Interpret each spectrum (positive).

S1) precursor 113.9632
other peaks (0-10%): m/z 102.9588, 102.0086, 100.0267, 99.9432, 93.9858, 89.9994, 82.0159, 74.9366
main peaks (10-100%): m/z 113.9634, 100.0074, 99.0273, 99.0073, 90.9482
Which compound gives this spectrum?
Likely iron adduct ion: FeC2H4NO+. A better scan would help confirm this. Retention time: 8.2 min.

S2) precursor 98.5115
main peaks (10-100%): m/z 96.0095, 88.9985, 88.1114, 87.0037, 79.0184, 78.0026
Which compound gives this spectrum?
No annotation. Retention time: 8.4 min.

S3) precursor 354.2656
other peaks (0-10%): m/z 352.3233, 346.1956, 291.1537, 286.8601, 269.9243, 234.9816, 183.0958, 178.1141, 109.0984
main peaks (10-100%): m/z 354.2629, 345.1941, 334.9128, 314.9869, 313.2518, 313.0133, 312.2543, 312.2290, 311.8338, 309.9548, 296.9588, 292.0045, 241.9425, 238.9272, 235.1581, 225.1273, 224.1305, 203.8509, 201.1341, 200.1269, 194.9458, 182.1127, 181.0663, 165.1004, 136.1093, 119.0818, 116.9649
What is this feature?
Best ion formula, uncertain: C20H36NO4+. A better scan would help confirm this. Retention time: 8.6 min.

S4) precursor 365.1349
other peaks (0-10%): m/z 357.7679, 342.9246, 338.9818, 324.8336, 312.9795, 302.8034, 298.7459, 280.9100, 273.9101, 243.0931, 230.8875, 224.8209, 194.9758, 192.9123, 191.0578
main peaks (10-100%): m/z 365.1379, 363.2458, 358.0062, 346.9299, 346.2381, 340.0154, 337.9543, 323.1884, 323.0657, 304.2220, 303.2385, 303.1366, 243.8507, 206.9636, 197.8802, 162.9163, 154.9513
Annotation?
Composition C20H22NaO5+; not identified further. This ion alone may not settle the call. Some main peaks are unassigned, so the spectrum may be mixed. Retention time: 8.7 min.

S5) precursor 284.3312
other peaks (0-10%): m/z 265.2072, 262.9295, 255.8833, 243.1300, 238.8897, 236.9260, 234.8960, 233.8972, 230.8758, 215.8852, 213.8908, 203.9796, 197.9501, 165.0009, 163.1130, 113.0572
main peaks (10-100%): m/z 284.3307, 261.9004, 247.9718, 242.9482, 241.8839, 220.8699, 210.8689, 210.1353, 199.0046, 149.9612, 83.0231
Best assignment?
Best ion formula, uncertain: C19H42N+. Some main peaks are unassigned, so the spectrum may be mixed. Retention time: 9.8 min.

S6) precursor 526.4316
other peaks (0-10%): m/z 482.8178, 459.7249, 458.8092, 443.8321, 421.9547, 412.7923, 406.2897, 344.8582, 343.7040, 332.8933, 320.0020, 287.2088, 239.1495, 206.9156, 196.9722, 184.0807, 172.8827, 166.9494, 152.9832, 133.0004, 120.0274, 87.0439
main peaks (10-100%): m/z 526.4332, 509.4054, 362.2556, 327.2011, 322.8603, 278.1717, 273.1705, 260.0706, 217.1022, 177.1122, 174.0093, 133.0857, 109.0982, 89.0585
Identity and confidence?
Best ion formula, uncertain: C27H60NO8+. The call may need more than this one scan. Retention time: 9.9 min.
Peak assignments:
m/z 526.4332 C27H60NO8+ precursor
m/z 509.4054 C27H57O8+ loss of NH3
m/z 327.2011 C14H31O8+ loss of C13H29N
m/z 273.1705 C14H25O5+
m/z 239.1495 C10H23O6+
m/z 184.0807 C5H14NO6+
m/z 87.0439 C4H7O2+

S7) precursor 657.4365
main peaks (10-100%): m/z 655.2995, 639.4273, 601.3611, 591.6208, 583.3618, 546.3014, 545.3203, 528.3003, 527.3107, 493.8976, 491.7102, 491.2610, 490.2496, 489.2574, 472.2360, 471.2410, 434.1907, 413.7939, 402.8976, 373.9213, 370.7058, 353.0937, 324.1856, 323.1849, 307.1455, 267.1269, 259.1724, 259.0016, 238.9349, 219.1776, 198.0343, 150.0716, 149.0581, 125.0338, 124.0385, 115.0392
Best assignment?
Losses from the precursor: H2O to 639.4273. Ranked ion formulas (unconfirmed): C31H67N2O8P2+ (70% of fragment height). Retention time: 10.6 min.

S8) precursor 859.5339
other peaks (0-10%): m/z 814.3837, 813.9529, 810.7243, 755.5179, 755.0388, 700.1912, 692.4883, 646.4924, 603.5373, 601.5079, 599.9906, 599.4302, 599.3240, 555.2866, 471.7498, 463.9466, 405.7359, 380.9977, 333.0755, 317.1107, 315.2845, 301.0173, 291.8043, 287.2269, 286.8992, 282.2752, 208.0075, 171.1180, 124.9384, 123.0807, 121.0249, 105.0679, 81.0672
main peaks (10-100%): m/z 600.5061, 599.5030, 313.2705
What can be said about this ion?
Ion C45H80O13P+, likely [M+H]+ of C45H79O13P; structure open. Retention time: 10.7 min.
Peak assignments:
m/z 755.5179 C42H76O9P+ loss of C3H4O4
m/z 603.5373 C39H71O4+
m/z 599.5030 C39H67O4+
m/z 313.2705 C19H37O3+
m/z 123.0807 C8H11O+

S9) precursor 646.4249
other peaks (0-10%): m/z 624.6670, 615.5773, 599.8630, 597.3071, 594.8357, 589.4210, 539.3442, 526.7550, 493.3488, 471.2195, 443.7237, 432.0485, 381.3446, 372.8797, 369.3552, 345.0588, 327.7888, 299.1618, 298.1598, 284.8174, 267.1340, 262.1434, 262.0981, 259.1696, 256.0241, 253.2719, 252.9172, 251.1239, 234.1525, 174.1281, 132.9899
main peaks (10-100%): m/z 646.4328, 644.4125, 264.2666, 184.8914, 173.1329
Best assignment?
Unassigned. Retention time: 11.9 min.

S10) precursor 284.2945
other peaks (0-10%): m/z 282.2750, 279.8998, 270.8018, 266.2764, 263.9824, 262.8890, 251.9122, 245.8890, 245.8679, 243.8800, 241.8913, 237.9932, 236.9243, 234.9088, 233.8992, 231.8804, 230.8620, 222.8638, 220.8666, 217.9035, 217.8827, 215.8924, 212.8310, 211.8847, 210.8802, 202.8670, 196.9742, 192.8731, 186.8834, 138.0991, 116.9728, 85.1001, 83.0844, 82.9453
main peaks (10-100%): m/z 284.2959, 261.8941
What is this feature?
Best ion formula, uncertain: C18H38NO+. Retention time: 12.0 min.

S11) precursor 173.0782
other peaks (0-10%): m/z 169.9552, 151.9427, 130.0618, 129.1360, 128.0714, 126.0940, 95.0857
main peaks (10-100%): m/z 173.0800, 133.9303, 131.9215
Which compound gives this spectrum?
Unknown. Retention time: 12.1 min.

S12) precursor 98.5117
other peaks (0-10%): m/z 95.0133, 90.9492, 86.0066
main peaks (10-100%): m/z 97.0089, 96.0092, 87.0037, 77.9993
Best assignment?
No confident match or formula. Retention time: 13.4 min.

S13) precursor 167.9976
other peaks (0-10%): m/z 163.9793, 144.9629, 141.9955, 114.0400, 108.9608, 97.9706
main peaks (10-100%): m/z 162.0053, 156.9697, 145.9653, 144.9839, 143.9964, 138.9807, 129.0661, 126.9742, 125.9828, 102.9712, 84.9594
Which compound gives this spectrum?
Likely inorganic or metal-containing ion. A better scan would help confirm this. Retention time: 14.0 min.

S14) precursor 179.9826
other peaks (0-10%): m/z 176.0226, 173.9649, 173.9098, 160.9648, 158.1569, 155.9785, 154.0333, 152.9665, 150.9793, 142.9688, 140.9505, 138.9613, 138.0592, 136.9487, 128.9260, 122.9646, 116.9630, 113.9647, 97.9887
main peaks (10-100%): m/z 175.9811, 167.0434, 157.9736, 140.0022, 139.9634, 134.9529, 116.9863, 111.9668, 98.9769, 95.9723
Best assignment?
Best ion formula, uncertain: C5H4NNaO3P+. Some main peaks are unassigned, so the spectrum may be mixed. Retention time: 14.0 min.

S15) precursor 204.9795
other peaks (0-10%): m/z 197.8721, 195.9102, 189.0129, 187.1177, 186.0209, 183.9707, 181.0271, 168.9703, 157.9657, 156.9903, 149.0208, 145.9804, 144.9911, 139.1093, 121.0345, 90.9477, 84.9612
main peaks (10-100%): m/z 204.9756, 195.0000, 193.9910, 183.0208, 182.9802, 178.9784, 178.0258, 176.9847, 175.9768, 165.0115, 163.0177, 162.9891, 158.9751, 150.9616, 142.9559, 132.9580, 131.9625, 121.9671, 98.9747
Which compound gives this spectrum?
Losses from the precursor: CO to 176.9847. Ranked ion formulas (unconfirmed): C6H5O6S+ (38% of fragment height). Retention time: 14.6 min.

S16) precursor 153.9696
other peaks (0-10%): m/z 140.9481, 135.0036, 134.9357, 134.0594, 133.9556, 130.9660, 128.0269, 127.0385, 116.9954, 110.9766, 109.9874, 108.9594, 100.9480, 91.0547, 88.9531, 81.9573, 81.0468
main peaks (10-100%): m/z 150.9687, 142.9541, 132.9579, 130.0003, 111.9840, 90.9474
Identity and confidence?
Likely inorganic or metal-containing ion. Retention time: 15.0 min.

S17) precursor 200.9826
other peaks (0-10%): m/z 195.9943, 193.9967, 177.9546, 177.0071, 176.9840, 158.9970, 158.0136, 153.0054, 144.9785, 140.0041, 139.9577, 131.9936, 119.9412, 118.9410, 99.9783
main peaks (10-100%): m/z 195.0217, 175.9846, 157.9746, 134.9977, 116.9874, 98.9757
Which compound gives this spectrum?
Likely inorganic or metal-containing ion. A better scan would help confirm this. Retention time: 15.0 min.

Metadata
Acquired on: maXis
Run type: blank
Dataset: CalTech murine model autism study
